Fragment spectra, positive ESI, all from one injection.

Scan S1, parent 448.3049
76.041:10 79.057:11 120.086:12 131.130:9 158.084:24 173.135:10 187.071:12 199.152:10 201.050:9 229.157:13[C16H21O+] 239.094:10 243.178:10 269.079:14 293.217:12 300.101:10 319.215:10 319.246:26[C17H35O5+] 320.269:11 337.252:44[C24H33O+] 347.091:12 401.004:10 405.218:12 412.159:12 412.283:100[C26H38NO3+ (2 H2O lost)] 413.294:20 429.138:37 446.170:25 448.310:19[C26H42NO5+ (precursor)]
Annotation: Composition C26H42NO5+; not identified further. This scan alone may not settle the call. Estimated probability 0.92. tR 3.7 min.
Possible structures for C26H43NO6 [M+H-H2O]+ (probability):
CC(CCC(=O)NCC(=O)O)C1CCC2C3CC(O)C4CC(O)CCC4(C)C3CC(O)C12C 0.17
none of these 0.83

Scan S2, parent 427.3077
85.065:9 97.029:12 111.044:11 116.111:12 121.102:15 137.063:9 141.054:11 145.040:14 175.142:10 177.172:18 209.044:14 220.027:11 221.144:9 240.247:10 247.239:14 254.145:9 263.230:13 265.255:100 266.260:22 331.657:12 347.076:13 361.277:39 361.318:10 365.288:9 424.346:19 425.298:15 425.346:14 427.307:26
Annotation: Losses from the precursor: C6H12O6 to 247.239. Small ions: 121.102 C9H13+. tR 6.1 min.

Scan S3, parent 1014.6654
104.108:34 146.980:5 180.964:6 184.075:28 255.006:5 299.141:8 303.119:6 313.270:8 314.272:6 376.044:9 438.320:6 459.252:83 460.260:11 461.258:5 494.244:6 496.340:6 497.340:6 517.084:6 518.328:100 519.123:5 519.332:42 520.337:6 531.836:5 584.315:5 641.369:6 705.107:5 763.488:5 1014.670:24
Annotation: Composition C48H100N2NaO14P2+; not identified further. The selected precursor is its M+1 isotope peak. Estimated probability 0.95. tR 6.2 min.

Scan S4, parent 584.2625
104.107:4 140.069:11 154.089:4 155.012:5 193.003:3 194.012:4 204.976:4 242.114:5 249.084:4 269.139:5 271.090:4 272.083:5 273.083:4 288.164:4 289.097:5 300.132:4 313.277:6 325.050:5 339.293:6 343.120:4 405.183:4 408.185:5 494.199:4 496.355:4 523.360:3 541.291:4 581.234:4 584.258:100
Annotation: Small ions: 104.107 C5H14NO+. Commonly read as 104.107 (choline), though other structures fit. tR 6.4 min.

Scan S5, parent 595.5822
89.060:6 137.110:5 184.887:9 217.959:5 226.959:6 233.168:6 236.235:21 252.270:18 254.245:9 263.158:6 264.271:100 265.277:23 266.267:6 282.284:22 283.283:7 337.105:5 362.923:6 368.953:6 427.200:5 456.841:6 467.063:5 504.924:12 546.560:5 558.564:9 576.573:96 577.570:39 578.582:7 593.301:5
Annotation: Losses from the precursor: H2O to 577.570. Small ions: 89.060 C4H9O2+. tR 9.0 min.

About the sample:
Species: Homo sapiens
Mass spectrometer: impact
Material: feces
Time: day 0
Method: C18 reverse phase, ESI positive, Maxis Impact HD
Clinical group: healthy
Extract: ethanol-water (9:1)
Title: Malawi Legume Study
Accession: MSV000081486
